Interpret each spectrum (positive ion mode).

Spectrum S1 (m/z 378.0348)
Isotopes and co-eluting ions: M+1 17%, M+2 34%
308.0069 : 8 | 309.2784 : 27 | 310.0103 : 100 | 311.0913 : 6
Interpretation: Likely inorganic or metal-containing ion. This scan alone may not settle the call. Estimated probability 0.78. Retention 0.0 min. CE 35.

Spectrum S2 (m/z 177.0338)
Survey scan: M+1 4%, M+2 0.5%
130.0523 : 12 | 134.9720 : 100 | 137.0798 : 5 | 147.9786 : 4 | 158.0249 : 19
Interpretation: Likely inorganic or metal-containing ion. This scan alone may not settle the call. Estimated probability 0.78. Retention 0.0 min. CE 35.

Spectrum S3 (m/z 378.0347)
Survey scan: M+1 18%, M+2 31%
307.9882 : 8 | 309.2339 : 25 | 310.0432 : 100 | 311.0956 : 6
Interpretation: Likely inorganic or metal-containing ion. This scan alone may not settle the call. Estimated probability 0.78. Retention 0.0 min. CE 35.

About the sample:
Listed for the study as a whole: Jatropha curcas, blank sample
Instrument: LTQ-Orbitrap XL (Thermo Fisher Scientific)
Sample metadata: tissue: fruit; dev stage: stage 2; organism: Jatropha curcas; isolate: KDRI2022_SE15_JC0002
Title: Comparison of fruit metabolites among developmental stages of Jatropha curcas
